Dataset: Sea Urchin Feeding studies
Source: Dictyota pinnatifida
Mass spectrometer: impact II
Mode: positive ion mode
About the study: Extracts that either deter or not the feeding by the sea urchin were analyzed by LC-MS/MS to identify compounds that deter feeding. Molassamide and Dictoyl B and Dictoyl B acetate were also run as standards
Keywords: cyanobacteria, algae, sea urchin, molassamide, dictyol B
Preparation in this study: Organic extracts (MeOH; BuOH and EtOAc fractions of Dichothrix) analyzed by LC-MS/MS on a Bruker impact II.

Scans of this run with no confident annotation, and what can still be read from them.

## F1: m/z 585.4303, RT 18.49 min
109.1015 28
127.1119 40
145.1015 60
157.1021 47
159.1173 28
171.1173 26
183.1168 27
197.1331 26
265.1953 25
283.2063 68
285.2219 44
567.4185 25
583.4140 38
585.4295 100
C40H57O3+; most likely C40H56O3 as [M+H]+. No structure assigned. Likely class: Prenol lipids.
Candidates for C40H56O3 [M+H]+, with the chance of each: capsanthin, CC(C=CC=C(C)C=CC(=O)C1(C)CC(O)CC1(C)C)=CC=CC=C(C)C=CC=C(C)C=CC1=C(C)CC(O)CC1(C)C 15% | Lutein 5,6-epoxide, CC(C=CC=C(C)C=CC1C(C)=CC(O)CC1(C)C)=CC=CC=C(C)C=CC=C(C)C=CC12OC1(C)CC(O)CC2(C)C 14% | Flavoxanthin, CC(C=CC=C(C)C=CC1C(C)=CC(O)CC1(C)C)=CC=CC=C(C)C=CC=C(C)C1C=C2C(C)(C)CC(O)CC2(C)O1 4% | not listed 67%
Peak assignments: 109.1015 C8H13+ | 265.1953 C20H25+ | 283.2063 C20H27O+ | 285.2219 C20H29O+ | 567.4185 C40H55O2+ (loss of H2O) | 585.4295 C40H57O3+ precursor

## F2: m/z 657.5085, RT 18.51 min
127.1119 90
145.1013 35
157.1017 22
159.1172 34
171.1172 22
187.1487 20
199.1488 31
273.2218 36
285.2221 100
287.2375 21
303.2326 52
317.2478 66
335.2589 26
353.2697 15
No formula scored well. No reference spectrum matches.

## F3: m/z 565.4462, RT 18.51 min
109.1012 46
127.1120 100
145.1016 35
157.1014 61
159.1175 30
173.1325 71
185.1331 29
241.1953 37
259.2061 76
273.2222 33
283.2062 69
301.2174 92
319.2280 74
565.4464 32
By mass alone: 109.1012 C8H13+. No formula scored well. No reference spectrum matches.

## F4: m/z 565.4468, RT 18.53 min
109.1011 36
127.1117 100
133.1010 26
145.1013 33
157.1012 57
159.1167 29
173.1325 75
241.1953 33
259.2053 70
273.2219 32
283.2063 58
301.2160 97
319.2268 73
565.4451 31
Formula candidates: C34H61O6+ (score 0.61, explains 100%). If right, neutral C34H60O6, [M+H]+. If C34H61O6+: assigned ions: 319.2268 C20H31O3+, 301.2160 C20H29O2+, 283.2063 C20H27O+, 273.2219 C19H29O+, 259.2053 C18H27O+, 241.1953 C18H25+, 109.1011 C8H13+. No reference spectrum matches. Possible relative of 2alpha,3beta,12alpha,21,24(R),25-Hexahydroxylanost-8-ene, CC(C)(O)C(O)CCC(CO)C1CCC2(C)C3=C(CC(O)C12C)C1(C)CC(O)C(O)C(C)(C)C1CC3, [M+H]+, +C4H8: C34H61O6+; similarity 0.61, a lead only.

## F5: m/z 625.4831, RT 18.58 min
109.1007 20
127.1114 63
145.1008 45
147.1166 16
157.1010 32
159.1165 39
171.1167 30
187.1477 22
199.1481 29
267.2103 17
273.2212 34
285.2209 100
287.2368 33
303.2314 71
Formula candidates: C40H65O5+ (score 0.51, explains 100%). If C40H65O5+: main product ions: 303.2314 C20H31O2+, 287.2368 C20H31O+, 285.2209 C20H29O+, 273.2212 C19H29O+, 267.2103 C20H27+, 109.1007 C8H13+. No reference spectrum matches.

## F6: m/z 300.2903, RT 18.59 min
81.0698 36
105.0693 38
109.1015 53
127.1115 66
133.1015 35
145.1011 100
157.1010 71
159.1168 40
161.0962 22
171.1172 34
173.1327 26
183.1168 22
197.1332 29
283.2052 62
Tentative composition C18H38NO2+. A better scan would help confirm this.

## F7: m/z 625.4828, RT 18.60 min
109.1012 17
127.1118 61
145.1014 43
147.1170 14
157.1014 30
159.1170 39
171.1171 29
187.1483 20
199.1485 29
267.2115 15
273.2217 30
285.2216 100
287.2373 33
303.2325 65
Tentative composition C40H65O5+. Another ion of the same compound would help confirm this.
Peak assignments: 109.1012 C8H13+ | 273.2217 C19H29O+ | 285.2216 C20H29O+ | 287.2373 C20H31O+ | 303.2325 C20H31O2+

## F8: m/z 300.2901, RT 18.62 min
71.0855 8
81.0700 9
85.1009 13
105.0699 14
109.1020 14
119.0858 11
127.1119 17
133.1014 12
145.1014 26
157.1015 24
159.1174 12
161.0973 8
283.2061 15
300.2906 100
The ion is C18H38NO2+. A better scan would help confirm this.

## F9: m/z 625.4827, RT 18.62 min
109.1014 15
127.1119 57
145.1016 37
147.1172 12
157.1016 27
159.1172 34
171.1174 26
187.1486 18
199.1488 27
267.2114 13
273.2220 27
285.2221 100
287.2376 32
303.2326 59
Tentative composition C40H65O5+. Another ion of the same compound would help confirm this.
Peak assignments: 109.1014 C8H13+ | 267.2114 C20H27+ | 287.2376 C20H31O+

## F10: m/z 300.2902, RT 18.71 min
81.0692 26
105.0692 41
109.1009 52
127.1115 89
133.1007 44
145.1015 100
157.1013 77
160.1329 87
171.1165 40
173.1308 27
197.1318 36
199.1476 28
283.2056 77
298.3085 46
Tentative composition C18H38NO2+. A better scan would help confirm this.

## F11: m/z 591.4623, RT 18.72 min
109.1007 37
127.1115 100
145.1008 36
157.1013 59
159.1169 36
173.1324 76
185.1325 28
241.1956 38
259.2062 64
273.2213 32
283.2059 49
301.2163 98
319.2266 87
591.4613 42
Formula candidates: C36H63O6+ (score 0.70, explains 96%). If right, neutral C36H62O6, [M+H]+. If C36H63O6+: assigned ions: 319.2266 C20H31O3+, 301.2163 C20H29O2+, 283.2059 C20H27O+, 273.2213 C19H29O+, 259.2062 C18H27O+, 241.1956 C18H25+, 109.1007 C8H13+. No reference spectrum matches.

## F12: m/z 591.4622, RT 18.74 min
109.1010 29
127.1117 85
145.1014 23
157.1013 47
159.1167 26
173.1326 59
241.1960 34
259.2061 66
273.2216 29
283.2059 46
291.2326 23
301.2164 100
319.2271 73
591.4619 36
Formula candidates: C36H63O6+ (score 0.83, explains 91%). If right, neutral C36H62O6, [M+H]+. If C36H63O6+: fragment formulas: 319.2271 C20H31O3+, 301.2164 C20H29O2+, 283.2059 C20H27O+, 273.2216 C19H29O+, 259.2061 C18H27O+, 109.1010 C8H13+. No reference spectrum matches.

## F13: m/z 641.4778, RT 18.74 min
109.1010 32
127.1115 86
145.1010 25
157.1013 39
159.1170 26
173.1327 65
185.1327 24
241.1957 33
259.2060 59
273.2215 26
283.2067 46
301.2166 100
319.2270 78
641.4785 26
Tentative composition C40H65O6+.
Peak assignments: 109.1010 C8H13+ | 259.2060 C18H27O+ | 273.2215 C19H29O+ | 301.2166 C20H29O2+ | 319.2270 C20H31O3+ | 641.4785 C40H65O6+ precursor

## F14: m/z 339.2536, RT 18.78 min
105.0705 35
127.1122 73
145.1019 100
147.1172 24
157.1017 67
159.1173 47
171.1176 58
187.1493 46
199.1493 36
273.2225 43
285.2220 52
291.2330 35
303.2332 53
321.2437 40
Neutral losses: H2O to 321.2437, 2 H2O to 303.2332, 3 H2O to 285.2220. No formula scored well. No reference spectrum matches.

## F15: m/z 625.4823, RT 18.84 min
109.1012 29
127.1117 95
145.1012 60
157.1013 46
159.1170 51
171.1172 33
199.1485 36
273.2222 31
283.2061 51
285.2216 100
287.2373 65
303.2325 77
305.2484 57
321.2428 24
By mass alone: 109.1012 C8H13+. No formula scored well. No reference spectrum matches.

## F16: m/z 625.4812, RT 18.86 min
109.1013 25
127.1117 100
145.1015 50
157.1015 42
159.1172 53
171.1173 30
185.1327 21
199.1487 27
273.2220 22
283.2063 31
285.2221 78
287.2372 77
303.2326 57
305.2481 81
By mass alone: 109.1013 C8H13+. No formula scored well. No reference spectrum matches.

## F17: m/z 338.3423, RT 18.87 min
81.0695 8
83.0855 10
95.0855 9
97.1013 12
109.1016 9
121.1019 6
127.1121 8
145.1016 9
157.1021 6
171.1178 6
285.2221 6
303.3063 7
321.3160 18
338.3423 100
A weak lead: FA 22:1 amide, C22H43NO, [M+H]+.
Peak assignments: 81.0695 C6H9+ | 83.0855 C6H11+ | 95.0855 C7H11+ | 97.1013 C7H13+ | 109.1016 C8H13+ | 338.3423 C22H44NO+ precursor

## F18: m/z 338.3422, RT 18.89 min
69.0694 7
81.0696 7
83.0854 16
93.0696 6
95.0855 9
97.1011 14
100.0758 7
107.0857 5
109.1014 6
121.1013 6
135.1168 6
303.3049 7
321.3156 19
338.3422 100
C22H44NO+; most likely C22H43NO as [M+H]+. No structure assigned.
Peak assignments: 69.0694 C5H9+ | 81.0696 C6H9+ | 83.0854 C6H11+ | 93.0696 C7H9+ | 95.0855 C7H11+ | 97.1011 C7H13+ | 100.0758 C5H10NO+ | 107.0857 C8H11+ | 109.1014 C8H13+ | 135.1168 C10H15+ | 303.3049 C22H39+ (loss of H2O + NH3) | 321.3156 C22H41O+ (loss of NH3) | 338.3422 C22H44NO+ precursor

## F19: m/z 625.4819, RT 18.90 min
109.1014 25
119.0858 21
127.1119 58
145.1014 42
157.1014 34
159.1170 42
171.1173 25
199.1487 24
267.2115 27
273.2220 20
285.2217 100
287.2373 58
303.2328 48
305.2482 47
By mass alone: 119.0858 C9H11+, 109.1014 C8H13+. No formula scored well. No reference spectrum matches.

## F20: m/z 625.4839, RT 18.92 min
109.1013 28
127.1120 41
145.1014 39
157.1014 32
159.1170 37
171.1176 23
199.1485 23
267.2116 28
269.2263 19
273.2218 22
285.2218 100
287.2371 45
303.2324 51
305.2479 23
By mass alone: 109.1013 C8H13+. No formula scored well. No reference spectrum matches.

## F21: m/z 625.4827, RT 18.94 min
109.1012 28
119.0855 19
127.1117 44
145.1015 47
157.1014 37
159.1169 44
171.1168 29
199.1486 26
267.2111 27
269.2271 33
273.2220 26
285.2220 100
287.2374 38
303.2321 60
By mass alone: 119.0855 C9H11+, 109.1012 C8H13+. No formula scored well. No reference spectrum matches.

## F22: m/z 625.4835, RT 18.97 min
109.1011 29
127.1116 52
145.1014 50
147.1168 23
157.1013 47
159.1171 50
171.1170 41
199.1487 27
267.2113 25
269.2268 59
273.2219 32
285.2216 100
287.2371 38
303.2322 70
By mass alone: 109.1011 C8H13+. Formula candidates: C40H65O5+ (score 0.37, explains 96%). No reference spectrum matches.

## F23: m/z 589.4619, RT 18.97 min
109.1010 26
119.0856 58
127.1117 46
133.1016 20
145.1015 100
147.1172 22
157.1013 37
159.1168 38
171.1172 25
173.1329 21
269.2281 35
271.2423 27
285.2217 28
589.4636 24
By mass alone: 119.0856 C9H11+, 109.1010 C8H13+. No formula scored well. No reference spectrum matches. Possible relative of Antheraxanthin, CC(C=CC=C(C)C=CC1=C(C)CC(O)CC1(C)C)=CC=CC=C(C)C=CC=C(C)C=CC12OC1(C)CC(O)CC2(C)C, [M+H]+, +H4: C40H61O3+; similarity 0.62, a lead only.

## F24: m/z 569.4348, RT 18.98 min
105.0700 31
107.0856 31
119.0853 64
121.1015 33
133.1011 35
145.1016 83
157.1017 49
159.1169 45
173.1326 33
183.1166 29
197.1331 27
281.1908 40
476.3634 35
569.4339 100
[M+H]+ of C40H56O2; probably Zeaxanthin, CC(C=CC=C(C)C=CC1=C(C)CC(O)CC1(C)C)=CC=CC=C(C)C=CC=C(C)C=CC1=C(C)CC(O)CC1(C)C or a near isomer. Likely class: Prenol lipids.
Candidates for C40H56O2 [M+H]+, with the chance of each: Zeaxanthin, CC(C=CC=C(C)C=CC1=C(C)CC(O)CC1(C)C)=CC=CC=C(C)C=CC=C(C)C=CC1=C(C)CC(O)CC1(C)C 42% | Isozeaxanthin, CC(C=CC=C(C)C=CC1=C(C)C(O)CCC1(C)C)=CC=CC=C(C)C=CC=C(C)C=CC1=C(C)C(O)CCC1(C)C 3% | not listed 55%
Peak assignments: 105.0700 C8H9+ | 107.0856 C8H11+ | 119.0853 C9H11+ | 476.3634 C33H48O2+• | 569.4339 C40H57O2+ precursor

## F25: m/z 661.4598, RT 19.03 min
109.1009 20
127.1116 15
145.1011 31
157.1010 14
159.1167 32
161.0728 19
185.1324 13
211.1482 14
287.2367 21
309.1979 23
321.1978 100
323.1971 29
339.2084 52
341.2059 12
By mass alone: 109.1009 C8H13+. No formula scored well. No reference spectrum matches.

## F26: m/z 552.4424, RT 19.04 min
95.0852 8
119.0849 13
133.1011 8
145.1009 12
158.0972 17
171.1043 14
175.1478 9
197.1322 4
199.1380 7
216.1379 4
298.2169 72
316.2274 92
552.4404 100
By mass alone: 119.0849 C9H11+, 95.0852 C7H11+. Formula candidates: C36H58NO3+ (score 0.21, explains 86%). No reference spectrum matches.

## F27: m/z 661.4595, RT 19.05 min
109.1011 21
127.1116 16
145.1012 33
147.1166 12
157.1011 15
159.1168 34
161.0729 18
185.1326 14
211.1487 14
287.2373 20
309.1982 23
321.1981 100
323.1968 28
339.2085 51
By mass alone: 109.1011 C8H13+. No formula scored well. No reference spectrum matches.

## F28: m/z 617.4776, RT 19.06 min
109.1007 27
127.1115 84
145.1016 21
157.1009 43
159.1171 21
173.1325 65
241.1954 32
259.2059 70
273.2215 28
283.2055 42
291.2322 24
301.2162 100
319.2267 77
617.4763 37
Tentative composition C38H65O6+.
Peak assignments: 109.1007 C8H13+ | 241.1954 C18H25+ | 259.2059 C18H27O+ | 273.2215 C19H29O+ | 283.2055 C20H27O+ | 291.2322 C19H31O2+ | 301.2162 C20H29O2+ | 319.2267 C20H31O3+ | 617.4763 C38H65O6+ precursor

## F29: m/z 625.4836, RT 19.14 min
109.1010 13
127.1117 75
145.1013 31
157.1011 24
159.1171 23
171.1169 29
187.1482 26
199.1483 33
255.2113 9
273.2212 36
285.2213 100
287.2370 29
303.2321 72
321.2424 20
By mass alone: 109.1010 C8H13+. Formula candidates: C40H65O5+ (score 0.32, explains 100%). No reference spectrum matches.
